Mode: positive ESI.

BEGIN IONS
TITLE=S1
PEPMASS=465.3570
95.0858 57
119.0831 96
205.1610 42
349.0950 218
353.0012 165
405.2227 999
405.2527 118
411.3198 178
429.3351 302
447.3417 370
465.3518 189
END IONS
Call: Best ion formula, uncertain: C28H49O5+. Retention time: 1.0 min.

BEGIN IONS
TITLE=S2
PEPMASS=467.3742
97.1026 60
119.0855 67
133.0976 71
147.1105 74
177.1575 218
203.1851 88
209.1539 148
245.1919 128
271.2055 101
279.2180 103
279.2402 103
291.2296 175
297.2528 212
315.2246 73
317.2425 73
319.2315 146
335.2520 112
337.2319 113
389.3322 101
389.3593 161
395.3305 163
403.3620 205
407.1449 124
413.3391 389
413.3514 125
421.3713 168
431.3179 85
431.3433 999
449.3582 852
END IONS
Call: Best ion formula, uncertain: C28H51O5+. This scan alone may not settle the call. Retention time: 1.1 min.

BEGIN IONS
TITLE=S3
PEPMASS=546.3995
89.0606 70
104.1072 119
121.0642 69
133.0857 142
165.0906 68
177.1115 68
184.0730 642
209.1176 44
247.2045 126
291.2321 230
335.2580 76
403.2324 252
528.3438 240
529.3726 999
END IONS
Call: Neutral losses: NH3 to 529.3726. Small ions: 104.1072 C5H14NO+, 89.0606 C4H9O2+. Formula: undetermined. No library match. Retention time: 1.5 min.

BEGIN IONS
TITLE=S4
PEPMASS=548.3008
119.0857 387 C9H11+
133.0647 94 C9H9O+
263.1281 107 C15H19O4+
279.1218 57 C15H19O5+
307.1166 65 C16H19O6+
397.2007 105 C24H29O5+
411.1807 102 C24H27O6+
531.2736 999 C33H39O6+
548.3013 148 C33H42NO6+ (precursor)
END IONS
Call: C33H42NO6+; most likely C33H38O6 as [M+NH4]+. No structure assigned. Confidence 0.90. Retention time: 2.3 min.

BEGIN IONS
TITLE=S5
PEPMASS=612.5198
279.2319 141 C18H31O2+
375.3630 52 C26H47O+
391.3578 154 C26H47O2+
405.3703 132 C27H49O2+
435.3468 171
541.4618 62 C36H61O3+
559.4708 606 C36H63O4+
577.4825 999 C36H65O5+
595.4931 635 C36H67O6+
612.5190 159 C36H70NO6+ (precursor)
END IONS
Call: C36H70NO6+; most likely C36H66O6 as [M+NH4]+. No structure assigned. Confidence 0.86. Retention time: 2.3 min.

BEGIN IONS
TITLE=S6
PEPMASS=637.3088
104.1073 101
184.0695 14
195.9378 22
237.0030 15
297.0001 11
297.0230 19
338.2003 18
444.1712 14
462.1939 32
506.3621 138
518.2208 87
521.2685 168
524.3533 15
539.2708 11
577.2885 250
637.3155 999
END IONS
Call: Neutral losses: C2H4O2 to 577.2885. Small ions: 104.1073 C5H14NO+. Commonly read as 104.1073 (choline), though other structures fit. Formula: undetermined. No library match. Retention time: 2.4 min.

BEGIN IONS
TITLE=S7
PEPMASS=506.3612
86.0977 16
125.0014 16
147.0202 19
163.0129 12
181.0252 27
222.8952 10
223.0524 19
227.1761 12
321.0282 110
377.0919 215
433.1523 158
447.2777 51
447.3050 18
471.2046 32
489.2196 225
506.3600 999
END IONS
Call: Best ion formula, uncertain: C26H53NO6P+. Retention time: 2.4 min.

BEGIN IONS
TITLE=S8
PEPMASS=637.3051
337.0229 76 C11H15O8P2+
393.0861 73 C15H23O8P2+
469.1163 40 C21H27O8P2+
525.1797 227 C25H35O8P2+
581.2424 688 C29H43O8P2+
637.3049 999 C33H51O8P2+ (precursor)
END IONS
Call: Best ion formula, uncertain: C33H51O8P2+. This ion alone may not settle the call. Confidence 0.76. Retention time: 2.6 min.

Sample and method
Species: Homo sapiens
Time: visit 1
Clinical group: metabolic syndrome
Material: plasma
Title: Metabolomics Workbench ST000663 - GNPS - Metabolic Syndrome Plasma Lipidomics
Keywords: Metabolomics Workbench, ST000663, MS analysis
